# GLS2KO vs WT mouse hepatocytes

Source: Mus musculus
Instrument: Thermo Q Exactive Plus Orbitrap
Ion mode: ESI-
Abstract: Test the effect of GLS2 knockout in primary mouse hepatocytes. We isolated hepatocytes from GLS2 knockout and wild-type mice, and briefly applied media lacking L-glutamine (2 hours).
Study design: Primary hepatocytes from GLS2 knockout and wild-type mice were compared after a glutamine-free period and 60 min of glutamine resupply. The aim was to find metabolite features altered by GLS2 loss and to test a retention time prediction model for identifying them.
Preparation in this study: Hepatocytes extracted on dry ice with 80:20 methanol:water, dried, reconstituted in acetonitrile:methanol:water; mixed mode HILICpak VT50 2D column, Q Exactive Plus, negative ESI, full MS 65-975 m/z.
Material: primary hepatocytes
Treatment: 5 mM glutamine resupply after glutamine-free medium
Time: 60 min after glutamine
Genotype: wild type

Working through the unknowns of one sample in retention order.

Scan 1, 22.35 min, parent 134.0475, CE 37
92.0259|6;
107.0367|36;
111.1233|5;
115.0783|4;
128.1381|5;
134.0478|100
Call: [M-H]- of C5H5N5, probably Adenine, Nc1nc[nH]c2ncnc1-2.
Candidates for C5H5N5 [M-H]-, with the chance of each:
  Adenine, Nc1nc[nH]c2ncnc1-2: 76%
  1H-Pyrazolo[3,4-d]pyrimidin-4-amine, Nc1ncnc2[nH]ncc12: 5%
  1,6-dihydroimidazo[4,5-e][1,2,4]triazepine, C1=NNC=Nc2nc[nH]c21: 4%
  not listed: 15%
Fragment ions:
  m/z 134.0478 precursor
  m/z 107.0367 C4H3N4- (loss of HCN)
  m/z 92.0259 C4H2N3- (loss of CH2N2)

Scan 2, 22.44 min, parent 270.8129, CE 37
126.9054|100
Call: Reads as inorganic or metal-containing ion.

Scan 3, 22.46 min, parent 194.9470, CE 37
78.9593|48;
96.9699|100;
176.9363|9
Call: Reads as inorganic or metal-containing ion.

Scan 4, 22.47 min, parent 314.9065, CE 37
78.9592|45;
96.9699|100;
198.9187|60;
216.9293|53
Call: Reads as inorganic or metal-containing ion.

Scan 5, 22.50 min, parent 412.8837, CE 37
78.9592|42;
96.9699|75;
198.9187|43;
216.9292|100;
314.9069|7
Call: Reads as inorganic or metal-containing ion.

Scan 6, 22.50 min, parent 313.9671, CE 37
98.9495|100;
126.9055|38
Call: Reads as inorganic or metal-containing ion.

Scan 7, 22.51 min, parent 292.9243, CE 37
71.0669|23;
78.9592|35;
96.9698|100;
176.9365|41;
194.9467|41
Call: Reads as inorganic or metal-containing ion.

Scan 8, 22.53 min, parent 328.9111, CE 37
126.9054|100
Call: Reads as inorganic or metal-containing ion.

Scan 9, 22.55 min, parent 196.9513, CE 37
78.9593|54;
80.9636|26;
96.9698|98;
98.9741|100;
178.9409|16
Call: Reads as inorganic or metal-containing ion.

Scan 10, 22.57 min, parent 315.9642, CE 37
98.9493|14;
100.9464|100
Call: Reads as inorganic or metal-containing ion.

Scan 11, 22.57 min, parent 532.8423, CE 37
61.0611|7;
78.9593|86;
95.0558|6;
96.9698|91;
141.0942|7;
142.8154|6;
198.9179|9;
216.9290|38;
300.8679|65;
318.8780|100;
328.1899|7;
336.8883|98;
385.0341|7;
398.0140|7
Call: Reads as inorganic or metal-containing ion.

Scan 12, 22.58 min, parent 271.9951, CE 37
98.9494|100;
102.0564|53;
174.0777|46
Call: Unknown.

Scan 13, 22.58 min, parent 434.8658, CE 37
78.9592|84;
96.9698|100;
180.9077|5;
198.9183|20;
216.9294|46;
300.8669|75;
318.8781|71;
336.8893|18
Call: Reads as inorganic or metal-containing ion.

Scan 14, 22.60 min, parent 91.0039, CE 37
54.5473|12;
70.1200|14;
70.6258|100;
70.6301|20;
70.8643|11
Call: Best ion formula, uncertain: C2H3O4-. This ion alone may not settle the call. Some main peaks are unassigned, so the spectrum may be mixed.

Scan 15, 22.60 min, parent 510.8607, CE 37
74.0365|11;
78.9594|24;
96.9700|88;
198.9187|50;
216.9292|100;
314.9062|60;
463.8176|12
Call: Reads as inorganic or metal-containing ion.

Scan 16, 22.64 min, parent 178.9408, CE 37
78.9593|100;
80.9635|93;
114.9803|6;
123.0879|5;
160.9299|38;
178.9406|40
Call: Reads as inorganic or metal-containing ion.

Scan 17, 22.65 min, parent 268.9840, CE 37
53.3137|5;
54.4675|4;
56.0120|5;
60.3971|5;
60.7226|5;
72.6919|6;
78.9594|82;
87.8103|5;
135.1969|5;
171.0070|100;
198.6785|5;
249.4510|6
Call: Ion formula C3H11O10P2-; adduct and structure open.
Fragment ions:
  m/z 171.0070 C3H8O6P- (loss of H3PO4)
  m/z 78.9594 O3P-

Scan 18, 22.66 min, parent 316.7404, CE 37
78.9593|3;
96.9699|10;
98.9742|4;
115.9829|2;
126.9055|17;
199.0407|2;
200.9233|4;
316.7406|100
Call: Reads as inorganic or metal-containing ion.

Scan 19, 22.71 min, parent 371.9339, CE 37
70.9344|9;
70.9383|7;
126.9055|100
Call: Reads as inorganic or metal-containing ion.

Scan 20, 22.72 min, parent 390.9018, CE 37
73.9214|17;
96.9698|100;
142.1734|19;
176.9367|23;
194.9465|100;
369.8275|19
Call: Reads as inorganic or metal-containing ion.

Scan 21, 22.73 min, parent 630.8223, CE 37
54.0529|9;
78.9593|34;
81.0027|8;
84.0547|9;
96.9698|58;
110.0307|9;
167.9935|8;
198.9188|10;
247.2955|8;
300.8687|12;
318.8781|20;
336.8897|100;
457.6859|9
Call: Reads as inorganic or metal-containing ion.

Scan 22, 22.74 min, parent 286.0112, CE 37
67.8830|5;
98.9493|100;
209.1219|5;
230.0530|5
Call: Reads as inorganic or metal-containing ion.

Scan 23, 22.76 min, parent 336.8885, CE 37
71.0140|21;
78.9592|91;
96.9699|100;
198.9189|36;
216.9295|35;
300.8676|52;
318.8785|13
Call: Reads as inorganic or metal-containing ion.

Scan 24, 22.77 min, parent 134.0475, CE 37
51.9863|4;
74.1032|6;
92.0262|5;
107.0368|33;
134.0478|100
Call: [M-H]- of C5H5N5; best candidate, uncertain: Adenine, Nc1nc[nH]c2ncnc1-2.
Candidates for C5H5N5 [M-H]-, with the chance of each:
  Adenine, Nc1nc[nH]c2ncnc1-2: 66%
  3H-imidazo[4,5-b]pyrazin-5-amine, Nc1cnc2nc[nH]c2n1: 6%
  2-Aminopurine, Nc1ncc2[nH]cnc2n1: 6%
  not listed: 22%
Fragment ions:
  m/z 134.0478 precursor
  m/z 107.0368 C4H3N4- (loss of HCN)
  m/z 92.0262 C4H2N3- (loss of CH2N2)

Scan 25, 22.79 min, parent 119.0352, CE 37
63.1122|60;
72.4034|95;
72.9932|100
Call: Ion formula C4H7O4-; adduct and structure open. A better scan would help confirm this. Some main peaks are unassigned, so the spectrum may be mixed.

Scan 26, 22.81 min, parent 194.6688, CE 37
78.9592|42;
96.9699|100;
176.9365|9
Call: Reads as inorganic or metal-containing ion. The spectrum may be mixed.

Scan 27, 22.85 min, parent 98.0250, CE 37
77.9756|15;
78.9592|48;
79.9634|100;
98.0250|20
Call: Best ion formula, uncertain: C4H4NO2-. Some main peaks are unassigned, so the spectrum may be mixed.

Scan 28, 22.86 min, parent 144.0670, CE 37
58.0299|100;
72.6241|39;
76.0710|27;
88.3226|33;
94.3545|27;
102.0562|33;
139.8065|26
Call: C6H10NO3-; most likely C6H11NO3 as [M-H]-. No structure assigned. Some main peaks are unassigned, so the spectrum may be mixed.

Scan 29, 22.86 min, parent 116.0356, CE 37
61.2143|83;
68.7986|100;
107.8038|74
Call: Best ion formula, uncertain: C4H6NO3-. This ion alone may not settle the call. Some main peaks are unassigned, so the spectrum may be mixed.
